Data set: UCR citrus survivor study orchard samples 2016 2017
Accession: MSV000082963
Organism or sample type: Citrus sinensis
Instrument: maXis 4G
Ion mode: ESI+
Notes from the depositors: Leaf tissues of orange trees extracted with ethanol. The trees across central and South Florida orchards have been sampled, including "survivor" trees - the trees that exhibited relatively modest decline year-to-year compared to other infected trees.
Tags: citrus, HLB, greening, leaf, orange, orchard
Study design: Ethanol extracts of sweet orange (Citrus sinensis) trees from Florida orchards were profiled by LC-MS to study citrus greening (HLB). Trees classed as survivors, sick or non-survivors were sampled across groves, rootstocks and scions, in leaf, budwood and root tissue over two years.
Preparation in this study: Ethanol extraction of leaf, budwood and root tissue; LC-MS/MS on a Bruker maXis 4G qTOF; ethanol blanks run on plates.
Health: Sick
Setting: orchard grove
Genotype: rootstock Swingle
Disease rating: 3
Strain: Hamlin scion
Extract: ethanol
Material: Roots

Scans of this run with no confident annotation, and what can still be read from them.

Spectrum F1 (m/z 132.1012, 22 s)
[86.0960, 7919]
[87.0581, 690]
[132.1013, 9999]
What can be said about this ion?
Likely formula C6H13NO2 ([M+H]+, ion C6H14NO2+). Likely class: Carboxylic acids and derivatives.
Ranked candidates for C6H13NO2 [M+H]+: Isoleucine, CCC(C)C(N)C(=O)O 0.26; Leucine, CC(C)CC(N)C(=O)O 0.05; not listed 0.69
Fragment ions: 86.0960: C5H12N+; 132.1013: C6H14NO2+ precursor

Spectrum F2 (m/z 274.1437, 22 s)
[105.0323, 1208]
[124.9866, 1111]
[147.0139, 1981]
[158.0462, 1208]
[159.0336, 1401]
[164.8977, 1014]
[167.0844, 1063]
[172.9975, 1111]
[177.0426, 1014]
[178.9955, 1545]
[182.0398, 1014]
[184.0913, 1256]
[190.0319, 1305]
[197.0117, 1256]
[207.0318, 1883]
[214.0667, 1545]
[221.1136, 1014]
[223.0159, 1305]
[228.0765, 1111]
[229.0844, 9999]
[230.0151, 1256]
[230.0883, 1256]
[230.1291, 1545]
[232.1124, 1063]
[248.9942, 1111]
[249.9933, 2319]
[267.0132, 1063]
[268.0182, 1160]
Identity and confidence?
Best ion formula, uncertain: C16H20NO3+. Much of the strong signal is not assigned to this ion.

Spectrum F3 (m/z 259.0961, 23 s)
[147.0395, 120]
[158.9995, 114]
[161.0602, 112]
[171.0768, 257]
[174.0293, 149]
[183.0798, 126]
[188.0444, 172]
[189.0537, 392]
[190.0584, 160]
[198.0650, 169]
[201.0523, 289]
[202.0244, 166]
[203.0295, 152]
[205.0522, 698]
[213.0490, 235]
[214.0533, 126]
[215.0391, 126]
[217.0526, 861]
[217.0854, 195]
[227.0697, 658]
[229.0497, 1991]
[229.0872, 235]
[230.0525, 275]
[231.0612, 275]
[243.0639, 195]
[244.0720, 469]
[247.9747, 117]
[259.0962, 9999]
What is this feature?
Likely formula C15H14O4 ([M+H]+, ion C15H15O4+).
Ranked candidates for C15H14O4 [M+H]+: Xanthoxyletin, COc1c2c(cc3oc(=O)ccc13)OC(C)(C)C=C2 0.24; 5-Methoxyseselin, COc1cc2c(c3oc(=O)ccc13)C=CC(C)(C)O2 0.07; not listed 0.69
Fragment ions: 161.0602: C10H9O2+; 183.0798: C13H11O+; 189.0537: C11H9O3+; 201.0523: C12H9O3+; 217.0854: C13H13O3+; 227.0697: C14H11O3+; 229.0497: C13H9O4+; 229.0872: C14H13O3+; 243.0639: C14H11O4+; 259.0962: C15H15O4+ precursor

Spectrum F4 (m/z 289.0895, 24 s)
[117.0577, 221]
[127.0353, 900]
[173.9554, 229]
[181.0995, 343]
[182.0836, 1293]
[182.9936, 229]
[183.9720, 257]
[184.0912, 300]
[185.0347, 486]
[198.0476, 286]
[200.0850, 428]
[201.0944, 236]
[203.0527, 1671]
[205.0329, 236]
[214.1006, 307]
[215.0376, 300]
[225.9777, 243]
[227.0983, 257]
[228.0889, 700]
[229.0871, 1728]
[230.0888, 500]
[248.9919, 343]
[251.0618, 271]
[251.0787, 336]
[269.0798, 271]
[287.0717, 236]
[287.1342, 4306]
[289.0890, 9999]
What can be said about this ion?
Best ion formula, uncertain: C10H18NaO8+. A better scan would help confirm this.

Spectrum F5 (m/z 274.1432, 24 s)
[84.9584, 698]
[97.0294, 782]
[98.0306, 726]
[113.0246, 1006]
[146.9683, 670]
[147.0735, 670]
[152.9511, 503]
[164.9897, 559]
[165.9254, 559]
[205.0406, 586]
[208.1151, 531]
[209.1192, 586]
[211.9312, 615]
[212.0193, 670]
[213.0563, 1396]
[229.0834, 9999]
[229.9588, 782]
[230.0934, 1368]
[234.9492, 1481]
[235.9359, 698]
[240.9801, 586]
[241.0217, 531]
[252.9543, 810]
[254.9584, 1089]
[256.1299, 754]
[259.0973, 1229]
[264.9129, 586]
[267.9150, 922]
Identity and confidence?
Best ion formula, uncertain: C16H20NO3+.
Ranked candidates for C16H19NO3 [M+H]+: CN(C)Cc1c(O)ccc2c3c(c(=O)oc12)CCCC3 0.14; not listed 0.86
Fragment ions: 97.0294: C5H5O2+; 229.0834: C14H13O3+

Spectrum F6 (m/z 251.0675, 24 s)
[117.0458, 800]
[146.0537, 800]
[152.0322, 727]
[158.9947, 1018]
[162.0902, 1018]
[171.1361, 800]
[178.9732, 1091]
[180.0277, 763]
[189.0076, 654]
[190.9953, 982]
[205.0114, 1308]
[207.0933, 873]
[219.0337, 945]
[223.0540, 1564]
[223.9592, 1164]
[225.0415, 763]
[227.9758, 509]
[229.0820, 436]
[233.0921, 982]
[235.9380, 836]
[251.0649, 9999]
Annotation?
Composition C14H12NaO3+; not identified further. This ion alone may not settle the call.

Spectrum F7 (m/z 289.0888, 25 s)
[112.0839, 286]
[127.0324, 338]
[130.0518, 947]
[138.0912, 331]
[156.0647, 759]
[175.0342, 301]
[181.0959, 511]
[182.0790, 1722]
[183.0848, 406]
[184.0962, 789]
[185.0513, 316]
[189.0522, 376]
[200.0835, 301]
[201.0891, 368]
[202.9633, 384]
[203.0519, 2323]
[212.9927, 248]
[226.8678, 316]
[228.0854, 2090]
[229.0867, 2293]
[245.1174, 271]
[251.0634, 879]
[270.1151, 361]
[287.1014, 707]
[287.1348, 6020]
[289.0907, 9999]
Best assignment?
Best ion formula, uncertain: C12H17O8+. A better scan would help confirm this.

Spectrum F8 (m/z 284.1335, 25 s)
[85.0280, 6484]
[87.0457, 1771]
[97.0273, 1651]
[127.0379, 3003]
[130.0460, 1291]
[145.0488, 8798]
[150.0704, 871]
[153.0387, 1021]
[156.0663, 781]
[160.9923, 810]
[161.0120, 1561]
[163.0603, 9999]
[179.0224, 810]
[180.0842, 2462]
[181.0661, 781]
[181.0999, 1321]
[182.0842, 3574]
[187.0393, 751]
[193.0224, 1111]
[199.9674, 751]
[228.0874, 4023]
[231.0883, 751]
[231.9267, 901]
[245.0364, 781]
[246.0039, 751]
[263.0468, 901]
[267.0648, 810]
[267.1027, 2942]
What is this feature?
Best ion formula, uncertain: C10H22NO8+. A better scan would help confirm this.
Fragment ions: 85.0280: C4H5O2+; 97.0273: C5H5O2+; 127.0379: C6H7O3+; 145.0488: C6H9O4+; 153.0387: C4H9O6+; 156.0663: C7H10NO3+; 163.0603: C6H11O5+
